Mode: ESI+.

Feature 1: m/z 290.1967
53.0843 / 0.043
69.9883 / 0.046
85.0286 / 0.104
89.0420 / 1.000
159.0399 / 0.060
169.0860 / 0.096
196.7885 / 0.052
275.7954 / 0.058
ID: Tentative composition C14H28NO5+. This scan alone may not settle the call. Some main peaks are unassigned, so the spectrum may be mixed. It comes off at 137 s.

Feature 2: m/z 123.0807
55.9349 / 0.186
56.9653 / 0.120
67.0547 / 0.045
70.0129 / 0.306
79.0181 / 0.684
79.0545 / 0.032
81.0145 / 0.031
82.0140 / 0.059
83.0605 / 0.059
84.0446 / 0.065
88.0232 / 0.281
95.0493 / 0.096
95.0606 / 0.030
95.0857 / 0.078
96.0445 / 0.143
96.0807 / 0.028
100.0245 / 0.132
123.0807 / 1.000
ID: Likely formula C8H10O ([M+H]+, ion C8H11O+). It comes off at 137 s.

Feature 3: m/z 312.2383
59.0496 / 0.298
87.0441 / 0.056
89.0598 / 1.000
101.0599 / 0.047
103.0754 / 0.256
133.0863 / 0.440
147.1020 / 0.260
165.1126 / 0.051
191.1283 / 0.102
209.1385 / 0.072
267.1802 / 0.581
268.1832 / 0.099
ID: Tentative composition C14H34NO6+. This spectrum alone may not be enough to confirm it. Estimated probability 0.70. It comes off at 138 s.
Fragment ions: 59.0496 C3H7O+; 87.0441 C4H7O2+; 89.0598 C4H9O2+; 101.0599 C5H9O2+; 103.0754 C5H11O2+; 133.0863 C6H13O3+ loss of C8H21NO3; 147.1020 C7H15O3+ loss of C7H19NO3; 165.1126 C7H17O4+ loss of C7H17NO2; 209.1385 C9H21O5+ loss of C5H13NO; 267.1802 C12H27O6+ loss of C2H7N

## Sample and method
Source: Homo sapiens
MS platform: Q Exactive
Study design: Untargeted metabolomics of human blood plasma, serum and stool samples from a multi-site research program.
Study: U19 BEAM-Wake Forest Metabolomic Samples
Keywords: Serum, Plasma, Fecal
